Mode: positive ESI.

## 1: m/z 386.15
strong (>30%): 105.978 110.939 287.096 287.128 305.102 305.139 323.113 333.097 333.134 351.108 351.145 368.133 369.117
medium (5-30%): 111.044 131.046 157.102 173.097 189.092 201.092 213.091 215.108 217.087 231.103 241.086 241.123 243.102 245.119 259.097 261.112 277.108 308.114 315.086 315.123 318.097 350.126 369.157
Reads as calcium adduct ion (CaC16H28NO7+). Confidence 0.64. Elutes at 3.2 min.

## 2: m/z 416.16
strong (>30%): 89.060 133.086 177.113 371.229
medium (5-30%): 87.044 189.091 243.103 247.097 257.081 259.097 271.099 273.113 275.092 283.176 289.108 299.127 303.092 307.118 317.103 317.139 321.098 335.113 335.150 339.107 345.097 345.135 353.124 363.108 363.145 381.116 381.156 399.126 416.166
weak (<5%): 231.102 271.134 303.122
Small ions: 133.086 C6H13O3+, 89.060 C4H9O2+, 87.044 C4H7O2+. Elutes at 3.5 min.

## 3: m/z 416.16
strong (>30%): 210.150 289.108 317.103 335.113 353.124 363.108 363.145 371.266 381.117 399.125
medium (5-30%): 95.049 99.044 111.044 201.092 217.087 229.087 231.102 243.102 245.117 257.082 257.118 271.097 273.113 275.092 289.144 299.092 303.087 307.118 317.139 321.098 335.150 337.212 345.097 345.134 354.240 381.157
Small ions: 111.044 C6H7O2+, 99.044 C5H7O2+, 95.049 C6H7O+. Elutes at 3.4 min.

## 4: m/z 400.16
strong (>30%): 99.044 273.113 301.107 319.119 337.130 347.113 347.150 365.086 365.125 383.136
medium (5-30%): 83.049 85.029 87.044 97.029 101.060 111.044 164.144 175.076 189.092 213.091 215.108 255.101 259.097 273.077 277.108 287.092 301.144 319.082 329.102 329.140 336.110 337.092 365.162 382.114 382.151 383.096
Small ions: 164.144 C11H18N+, 111.044 C6H7O2+, 101.060 C5H9O2+, 99.044 C5H7O2+, 97.029 C5H5O2+, 87.044 C4H7O2+, 85.029 C4H5O2+, 83.049 C5H7O+. Elutes at 3.1 min.

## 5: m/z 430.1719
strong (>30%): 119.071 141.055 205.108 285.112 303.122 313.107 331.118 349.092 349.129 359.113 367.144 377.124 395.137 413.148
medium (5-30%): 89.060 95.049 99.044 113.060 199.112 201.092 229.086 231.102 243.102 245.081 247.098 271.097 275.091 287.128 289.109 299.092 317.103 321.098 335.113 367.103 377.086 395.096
Small ions: 141.055 C7H9O3+, 119.071 C5H11O3+, 113.060 C6H9O2+, 99.044 C5H7O2+, 95.049 C6H7O+, 89.060 C4H9O2+. Elutes at 3.4 min.

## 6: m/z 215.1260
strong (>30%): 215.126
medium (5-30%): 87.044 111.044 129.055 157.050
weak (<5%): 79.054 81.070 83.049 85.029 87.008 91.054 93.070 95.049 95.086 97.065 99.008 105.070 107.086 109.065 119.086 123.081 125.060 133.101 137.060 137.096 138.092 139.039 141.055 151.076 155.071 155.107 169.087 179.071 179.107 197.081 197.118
Small ions: 169.087 C9H13O3+, 155.071 C8H11O3+, 141.055 C7H9O3+, 138.092 C8H12NO+, 137.096 C9H13O+. Elutes at 3.5 min.

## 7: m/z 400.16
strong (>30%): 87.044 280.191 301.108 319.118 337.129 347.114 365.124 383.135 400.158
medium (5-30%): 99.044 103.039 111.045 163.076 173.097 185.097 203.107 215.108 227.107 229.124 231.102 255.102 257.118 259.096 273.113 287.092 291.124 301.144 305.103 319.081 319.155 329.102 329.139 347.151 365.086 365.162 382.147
Small ions: 111.045 C6H7O2+, 103.039 C4H7O3+, 99.044 C5H7O2+, 87.044 C4H7O2+. Elutes at 3.4 min.

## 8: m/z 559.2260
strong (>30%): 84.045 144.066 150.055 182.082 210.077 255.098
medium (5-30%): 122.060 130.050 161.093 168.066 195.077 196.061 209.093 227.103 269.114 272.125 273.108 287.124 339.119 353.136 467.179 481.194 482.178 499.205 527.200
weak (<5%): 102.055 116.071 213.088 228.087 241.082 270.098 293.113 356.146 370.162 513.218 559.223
Small ions: 168.066 C8H10NO3+, 161.093 C6H13N2O3+, 144.066 C6H10NO3+, 130.050 C5H8NO3+, 122.060 C7H8NO+, 84.045 C4H6NO+. Elutes at 3.4 min.

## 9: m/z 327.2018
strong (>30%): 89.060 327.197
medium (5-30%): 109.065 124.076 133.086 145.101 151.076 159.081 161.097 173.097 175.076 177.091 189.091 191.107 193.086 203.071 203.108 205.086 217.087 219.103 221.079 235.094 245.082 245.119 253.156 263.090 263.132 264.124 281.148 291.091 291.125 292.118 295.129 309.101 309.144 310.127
Small ions: 133.086 C6H13O3+, 124.076 C7H10NO+, 109.065 C7H9O+, 89.060 C4H9O2+. Elutes at 3.3 min.

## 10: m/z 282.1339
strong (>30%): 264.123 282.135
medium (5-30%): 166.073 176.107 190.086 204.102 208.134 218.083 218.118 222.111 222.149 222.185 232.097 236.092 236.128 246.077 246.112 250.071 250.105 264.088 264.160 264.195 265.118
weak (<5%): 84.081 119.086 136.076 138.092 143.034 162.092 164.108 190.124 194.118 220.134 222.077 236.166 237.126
Small ions: 166.073 C6H8N5O+. Elutes at 3.2 min.

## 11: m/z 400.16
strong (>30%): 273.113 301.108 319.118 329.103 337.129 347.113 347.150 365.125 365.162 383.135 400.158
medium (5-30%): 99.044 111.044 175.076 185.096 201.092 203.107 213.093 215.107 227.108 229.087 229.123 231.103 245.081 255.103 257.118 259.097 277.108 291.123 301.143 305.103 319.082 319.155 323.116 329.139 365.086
Small ions: 111.044 C6H7O2+, 99.044 C5H7O2+. Elutes at 3.5 min.

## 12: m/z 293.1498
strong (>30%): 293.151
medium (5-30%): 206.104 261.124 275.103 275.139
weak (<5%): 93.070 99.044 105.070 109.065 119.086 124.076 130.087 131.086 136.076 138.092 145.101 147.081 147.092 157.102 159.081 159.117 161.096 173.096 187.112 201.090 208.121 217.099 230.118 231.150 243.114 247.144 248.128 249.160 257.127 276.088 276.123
Small ions: 157.102 C12H13+, 147.092 C9H11N2+, 145.101 C11H13+, 138.092 C8H12NO+, 136.076 C8H10NO+, 131.086 C10H11+, 130.087 C6H12NO2+, 124.076 C7H10NO+, 119.086 C9H11+, 109.065 C7H9O+, 105.070 C8H9+, 99.044 C5H7O2+, 93.070 C7H9+. Elutes at 3.2 min.

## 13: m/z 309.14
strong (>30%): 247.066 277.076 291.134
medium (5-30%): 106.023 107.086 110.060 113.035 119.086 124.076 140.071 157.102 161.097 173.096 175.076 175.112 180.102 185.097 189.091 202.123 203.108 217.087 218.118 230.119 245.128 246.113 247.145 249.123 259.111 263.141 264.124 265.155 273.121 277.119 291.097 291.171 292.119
Small ions: 157.102 C12H13+, 140.071 C7H10NO2+, 124.076 C7H10NO+, 119.086 C9H11+, 113.035 C4H5N2O2+, 110.060 C6H8NO+, 107.086 C8H11+. Elutes at 3.2 min.

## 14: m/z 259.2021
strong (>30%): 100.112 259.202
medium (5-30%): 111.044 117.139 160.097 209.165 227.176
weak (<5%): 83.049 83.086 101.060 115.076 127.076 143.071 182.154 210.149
Small ions: 160.097 C7H14NO3+, 117.139 C6H17N2+, 100.112 C6H14N+. Elutes at 3.2 min.

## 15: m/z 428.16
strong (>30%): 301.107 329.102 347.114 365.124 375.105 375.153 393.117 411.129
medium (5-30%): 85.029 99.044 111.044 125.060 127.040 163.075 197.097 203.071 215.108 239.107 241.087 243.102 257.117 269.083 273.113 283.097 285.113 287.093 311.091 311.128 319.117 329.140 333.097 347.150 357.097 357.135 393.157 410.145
Reads as metal adduct ion. This scan alone may not settle the call. Confidence 0.73. Elutes at 3.2 min.

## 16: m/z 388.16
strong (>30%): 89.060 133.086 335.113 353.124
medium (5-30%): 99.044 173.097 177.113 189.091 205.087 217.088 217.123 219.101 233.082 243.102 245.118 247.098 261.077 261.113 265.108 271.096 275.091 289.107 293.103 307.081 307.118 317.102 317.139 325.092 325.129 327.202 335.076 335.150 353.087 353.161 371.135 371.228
Small ions: 133.086 C6H13O3+, 99.044 C5H7O2+, 89.060 C4H9O2+. Elutes at 3.2 min.

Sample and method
Source given for the study: environmental samples
Instrument: Q Exactive
Preparation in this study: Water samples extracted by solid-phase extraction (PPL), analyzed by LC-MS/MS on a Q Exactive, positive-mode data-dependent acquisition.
Extract: solid-phase extraction (PPL)
Setting: coral reef, Moorea
Material: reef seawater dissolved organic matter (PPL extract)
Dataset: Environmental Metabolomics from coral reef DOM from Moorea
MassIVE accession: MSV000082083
